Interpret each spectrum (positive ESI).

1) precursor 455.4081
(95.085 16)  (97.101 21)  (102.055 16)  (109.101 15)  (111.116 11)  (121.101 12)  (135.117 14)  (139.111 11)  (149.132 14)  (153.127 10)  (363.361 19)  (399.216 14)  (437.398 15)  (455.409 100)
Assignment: Likely formula C28H54O4 ([M+H]+, ion C28H55O4+). Eluted at 710 s.
Peaks: 455.409 = C28H55O4+ precursor; 437.398 = C28H53O3+ loss of H2O; 363.361 = C25H47O+ loss of C3H8O3; 153.127 = C10H17O+; 149.132 = C11H17+; 139.111 = C9H15O+; 135.117 = C10H15+; 121.101 = C9H13+; 111.116 = C8H15+; 109.101 = C8H13+; 97.101 = C7H13+; 95.085 = C7H11+

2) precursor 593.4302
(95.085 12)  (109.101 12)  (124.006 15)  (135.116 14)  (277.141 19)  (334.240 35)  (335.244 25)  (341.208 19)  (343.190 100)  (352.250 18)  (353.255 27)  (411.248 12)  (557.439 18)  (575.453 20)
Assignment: Small ions: 135.116 C10H15+, 109.101 C8H13+, 95.085 C7H11+. Formula: undetermined. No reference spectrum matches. Eluted at 713 s.

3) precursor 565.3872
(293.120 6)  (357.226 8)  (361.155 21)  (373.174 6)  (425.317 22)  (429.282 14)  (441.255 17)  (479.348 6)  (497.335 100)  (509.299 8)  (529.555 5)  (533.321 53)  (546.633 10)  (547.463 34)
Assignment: The ion is C36H53O5+. This scan alone may not settle the call. Some main peaks are unassigned, so the spectrum may be mixed. Eluted at 713 s.

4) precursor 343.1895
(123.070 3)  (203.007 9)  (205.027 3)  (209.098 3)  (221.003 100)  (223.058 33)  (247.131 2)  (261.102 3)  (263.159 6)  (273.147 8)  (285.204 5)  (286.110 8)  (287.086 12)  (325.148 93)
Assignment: The ion is C21H27O4+. This scan alone may not settle the call. Some main peaks are unassigned, so the spectrum may be mixed. Eluted at 716 s.

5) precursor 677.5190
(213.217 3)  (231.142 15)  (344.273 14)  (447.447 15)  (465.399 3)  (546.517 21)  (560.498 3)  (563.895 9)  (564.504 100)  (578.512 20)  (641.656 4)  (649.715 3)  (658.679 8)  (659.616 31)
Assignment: Likely inorganic or metal-containing ion. Eluted at 719 s.

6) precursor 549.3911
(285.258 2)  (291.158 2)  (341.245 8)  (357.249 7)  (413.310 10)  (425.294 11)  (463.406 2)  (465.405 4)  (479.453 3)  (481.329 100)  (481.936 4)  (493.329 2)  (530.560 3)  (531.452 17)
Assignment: Ion formula probably C36H53O4+. Class: Prenol lipids. This scan alone may not settle the call. Eluted at 719 s.
Peaks: 481.329 = C31H45O4+ loss of C5H8; 341.245 = C23H33O2+

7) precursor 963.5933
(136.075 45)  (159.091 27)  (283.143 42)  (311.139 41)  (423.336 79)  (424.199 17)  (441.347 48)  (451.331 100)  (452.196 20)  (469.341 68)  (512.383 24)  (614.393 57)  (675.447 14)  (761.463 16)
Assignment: Small ions: 159.091 C10H11N2+, 136.075 C8H10NO+. Possible markers: 159.091 (tryptophan immonium), 136.075 (tyrosine immonium). Formula: undetermined. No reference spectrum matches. Eluted at 724 s.

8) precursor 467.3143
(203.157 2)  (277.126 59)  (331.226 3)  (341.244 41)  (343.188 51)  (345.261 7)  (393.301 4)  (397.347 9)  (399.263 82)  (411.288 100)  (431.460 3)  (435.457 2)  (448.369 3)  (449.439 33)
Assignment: Ion formula probably C30H43O4+. This scan alone may not settle the call. Eluted at 725 s.

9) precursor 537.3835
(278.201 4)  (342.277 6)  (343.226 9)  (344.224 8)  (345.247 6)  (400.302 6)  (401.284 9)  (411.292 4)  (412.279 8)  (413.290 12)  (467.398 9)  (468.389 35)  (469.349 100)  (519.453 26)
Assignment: Ion formula probably C35H51O4+. The selected precursor is its M+2 isotope peak. Eluted at 725 s.

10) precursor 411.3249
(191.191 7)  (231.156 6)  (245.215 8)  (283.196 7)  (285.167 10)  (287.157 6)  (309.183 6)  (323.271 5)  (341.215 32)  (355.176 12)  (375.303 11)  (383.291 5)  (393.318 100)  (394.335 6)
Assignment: The ion is C28H43O2+. This ion alone may not settle the call. Eluted at 727 s.

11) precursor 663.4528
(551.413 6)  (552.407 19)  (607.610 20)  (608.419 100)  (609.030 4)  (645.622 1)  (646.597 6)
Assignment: The ion is C42H64O4P+. This scan alone may not settle the call. Eluted at 730 s.

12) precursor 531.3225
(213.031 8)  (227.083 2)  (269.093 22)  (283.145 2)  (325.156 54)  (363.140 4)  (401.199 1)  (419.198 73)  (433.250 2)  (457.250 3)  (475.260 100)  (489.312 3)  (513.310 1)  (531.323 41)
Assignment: Mass differences fit C4H8 to 475.260. Candidate ion formulas, none certain: C31H48O5P+, score 0.75. Assuming C31H48O5P+: assigned ions: 475.260 C27H40O5P+, 419.198 C23H32O5P+, 325.156 C17H26O4P+, 269.093 C13H18O4P+, 213.031 C9H10O4P+. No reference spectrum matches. Eluted at 736 s.

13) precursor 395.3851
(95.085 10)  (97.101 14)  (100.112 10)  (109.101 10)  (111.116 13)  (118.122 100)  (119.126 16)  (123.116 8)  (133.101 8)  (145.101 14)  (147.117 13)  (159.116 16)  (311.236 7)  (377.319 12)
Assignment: Small ions: 159.116 C12H15+, 147.117 C11H15+, 145.101 C11H13+, 133.101 C10H13+, 123.116 C9H15+, 118.122 C6H16NO+, 111.116 C8H15+, 109.101 C8H13+, 100.112 C6H14N+, 97.101 C7H13+, 95.085 C7H11+. Formula: undetermined. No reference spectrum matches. Eluted at 739 s.

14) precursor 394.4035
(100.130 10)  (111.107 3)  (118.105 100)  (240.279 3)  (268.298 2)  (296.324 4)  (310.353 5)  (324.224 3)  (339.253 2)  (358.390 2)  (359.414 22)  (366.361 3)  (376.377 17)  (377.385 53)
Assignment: Ion formula probably C26H52NO+. This scan alone may not settle the call. Some main peaks are unassigned, so the spectrum may be mixed. Eluted at 740 s.

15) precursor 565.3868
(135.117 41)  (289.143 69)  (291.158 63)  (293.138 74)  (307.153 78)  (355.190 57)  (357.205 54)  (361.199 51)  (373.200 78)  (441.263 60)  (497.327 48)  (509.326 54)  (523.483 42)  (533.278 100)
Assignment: Mass differences fit C4H8 to 509.326. Small ions: 135.117 C10H15+. Formula: undetermined. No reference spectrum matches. Eluted at 741 s.

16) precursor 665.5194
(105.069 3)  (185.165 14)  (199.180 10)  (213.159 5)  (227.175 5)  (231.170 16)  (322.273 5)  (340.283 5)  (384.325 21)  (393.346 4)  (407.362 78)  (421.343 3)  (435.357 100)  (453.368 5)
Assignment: Likely formula C37H68N4O6 ([M+H]+, ion C37H69N4O6+). Eluted at 742 s.
Peaks: 453.368 = C26H49N2O4+; 435.357 = C26H47N2O3+; 407.362 = C25H47N2O2+; 384.325 = C26H42NO+; 340.283 = C20H38NO3+; 322.273 = C20H36NO2+; 231.170 = C11H23N2O3+; 227.175 = C12H23N2O2+; 213.159 = C11H21N2O2+; 199.180 = C11H23N2O+; 185.165 = C10H21N2O+

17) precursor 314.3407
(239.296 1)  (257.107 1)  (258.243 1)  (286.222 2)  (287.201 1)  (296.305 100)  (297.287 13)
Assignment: Ion formula probably C20H44NO+. Eluted at 743 s.

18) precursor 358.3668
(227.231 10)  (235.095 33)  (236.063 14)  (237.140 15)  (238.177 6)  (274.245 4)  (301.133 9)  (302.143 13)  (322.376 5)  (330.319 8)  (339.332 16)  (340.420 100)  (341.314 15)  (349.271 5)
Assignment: Ion formula probably C22H48NO2+. Eluted at 743 s.

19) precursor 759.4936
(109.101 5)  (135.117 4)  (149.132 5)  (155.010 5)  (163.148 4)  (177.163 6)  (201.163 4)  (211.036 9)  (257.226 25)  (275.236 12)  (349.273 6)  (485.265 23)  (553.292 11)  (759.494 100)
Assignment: Candidate ion formulas, none certain: C44H72O8P+, score 0.65. Top candidate: [M+H]+ of C44H71O8P. Assuming C44H72O8P+: fragment formulas: 553.292 C29H46O8P+, 485.265 C25H42O7P+, 349.273 C22H37O3+, 275.236 C19H31O+, 257.226 C19H29+, 211.036 C6H12O6P+, 201.163 C15H21+, 177.163 C13H21+, 163.148 C12H19+, 155.010 C3H8O5P+, 149.132 C11H17+, 135.117 C10H15+, 109.101 C8H13+. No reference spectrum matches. Eluted at 745 s.

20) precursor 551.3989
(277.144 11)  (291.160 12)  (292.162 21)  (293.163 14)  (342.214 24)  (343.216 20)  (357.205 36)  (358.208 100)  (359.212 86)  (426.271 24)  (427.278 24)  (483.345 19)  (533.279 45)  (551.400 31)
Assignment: Ion formula probably C36H53O4+. The selected precursor is its M+2 isotope peak. Eluted at 746 s.

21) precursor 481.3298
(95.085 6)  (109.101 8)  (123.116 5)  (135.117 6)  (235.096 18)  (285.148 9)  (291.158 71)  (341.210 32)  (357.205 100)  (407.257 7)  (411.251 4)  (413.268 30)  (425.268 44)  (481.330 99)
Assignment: Ion formula probably C31H45O4+. Eluted at 753 s.
Peaks: 481.330 = C31H45O4+ precursor; 425.268 = C27H37O4+ loss of C4H8; 413.268 = C26H37O4+ loss of C5H8; 411.251 = C26H35O4+ loss of C5H10; 407.257 = C27H35O3+ loss of C4H10O; 357.205 = C22H29O4+ loss of C9H16; 341.210 = C22H29O3+ loss of C9H16O; 291.158 = C17H23O4+ loss of C14H22; 285.148 = C18H21O3+ loss of C13H24O; 235.096 = C13H15O4+; 135.117 = C10H15+; 123.116 = C9H15+; 109.101 = C8H13+; 95.085 = C7H11+

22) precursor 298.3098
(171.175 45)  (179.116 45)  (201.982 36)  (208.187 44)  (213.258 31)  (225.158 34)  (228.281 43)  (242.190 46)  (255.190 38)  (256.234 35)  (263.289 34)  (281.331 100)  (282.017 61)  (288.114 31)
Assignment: Ion formula probably C19H40NO+. Some main peaks are unassigned, so the spectrum may be mixed. Eluted at 755 s.

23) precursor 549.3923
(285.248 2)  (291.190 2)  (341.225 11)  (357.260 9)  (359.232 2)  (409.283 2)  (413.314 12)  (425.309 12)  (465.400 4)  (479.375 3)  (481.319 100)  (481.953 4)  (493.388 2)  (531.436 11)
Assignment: Ion formula probably C36H53O4+. This scan alone may not settle the call. Some main peaks are unassigned, so the spectrum may be mixed. Eluted at 757 s.

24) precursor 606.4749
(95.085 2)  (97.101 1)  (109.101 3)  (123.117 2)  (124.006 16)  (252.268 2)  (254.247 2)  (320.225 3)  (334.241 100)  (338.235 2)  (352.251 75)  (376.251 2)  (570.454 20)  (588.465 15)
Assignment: Likely formula C33H67NO6S ([M+H]+, ion C33H68NO6S+). Class: Fatty Acyls. Eluted at 757 s.
Ranked candidates for C33H67NO6S [M+H]+: CC(C)CCCCCCCCCCCC(O)C(=O)NC(CS(=O)(=O)O)C(O)CCCCCCCCCCCC(C)C (in silico) 7%; CCCCCCCCCCCCCCC(O)C(=O)NC(CS(=O)(=O)O)C(O)CCCCCCCCCCCCCC 4%; something else 89%
Peaks: 588.465 = C33H66NO5S+ loss of H2O; 570.454 = C33H64NO4S+ loss of 2 H2O; 352.251 = C17H38NO4S+; 334.241 = C17H36NO3S+; 124.006 = C2H6NO3S+

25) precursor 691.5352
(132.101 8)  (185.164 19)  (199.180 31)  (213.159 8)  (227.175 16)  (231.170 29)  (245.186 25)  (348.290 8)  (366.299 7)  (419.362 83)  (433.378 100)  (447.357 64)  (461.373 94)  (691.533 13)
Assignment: Likely inorganic or metal-containing ion. This scan alone may not settle the call. Eluted at 759 s.

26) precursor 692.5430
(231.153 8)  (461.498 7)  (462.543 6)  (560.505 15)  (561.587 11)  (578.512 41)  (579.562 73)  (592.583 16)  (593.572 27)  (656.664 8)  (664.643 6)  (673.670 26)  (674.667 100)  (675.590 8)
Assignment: Likely inorganic or metal-containing ion. Eluted at 768 s.

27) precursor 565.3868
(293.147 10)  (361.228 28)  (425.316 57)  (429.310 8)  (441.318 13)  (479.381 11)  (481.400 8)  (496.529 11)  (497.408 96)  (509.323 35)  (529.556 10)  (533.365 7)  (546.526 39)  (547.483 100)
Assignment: Ion formula probably C36H53O5+. This scan alone may not settle the call. Some main peaks are unassigned, so the spectrum may be mixed. Eluted at 768 s.

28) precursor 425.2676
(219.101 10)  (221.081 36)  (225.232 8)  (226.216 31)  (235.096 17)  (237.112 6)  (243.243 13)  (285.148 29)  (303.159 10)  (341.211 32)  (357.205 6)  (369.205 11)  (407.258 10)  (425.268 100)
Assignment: Ion formula probably C27H37O4+. Eluted at 768 s.
Peaks: 425.268 = C27H37O4+ precursor; 407.258 = C27H35O3+ loss of H2O; 369.205 = C23H29O4+ loss of C4H8; 357.205 = C22H29O4+ loss of C5H8; 341.211 = C22H29O3+ loss of C5H8O; 303.159 = C18H23O4+ loss of C9H14; 285.148 = C18H21O3+ loss of C9H16O; 237.112 = C13H17O4+ loss of C14H20; 235.096 = C13H15O4+ loss of C14H22; 221.081 = C12H13O4+; 219.101 = C13H15O3+

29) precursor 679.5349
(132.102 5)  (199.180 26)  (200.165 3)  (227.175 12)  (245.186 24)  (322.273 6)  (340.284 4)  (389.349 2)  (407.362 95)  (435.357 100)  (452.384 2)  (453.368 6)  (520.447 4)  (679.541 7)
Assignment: Ion formula probably C38H71N4O6+. Eluted at 770 s.
Peaks: 679.541 = C38H71N4O6+ precursor; 453.368 = C26H49N2O4+; 435.357 = C26H47N2O3+; 407.362 = C25H47N2O2+; 340.284 = C20H38NO3+; 322.273 = C20H36NO2+; 245.186 = C12H25N2O3+; 227.175 = C12H23N2O2+; 199.180 = C11H23N2O+; 132.102 = C6H14NO2+

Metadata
Source given for the study: soil microbial community
Mass spectrometer: LTQ Orbitrap Velos Pro
Study design: Arid grassland soil was dried at 45 C for 7 days to simulate summer drought, then wet to 19% water content. The soil lipidome was profiled over the first 180 min after wet-up, compared with the dry soil at 0 min.
Sample metadata: time: 20 min after wet-up; method: LC-MS/MS positive mode, reversed-phase lipidomics; material: arid grassland soil; treatment: rewetting with water to 19% gravimetric water
Study: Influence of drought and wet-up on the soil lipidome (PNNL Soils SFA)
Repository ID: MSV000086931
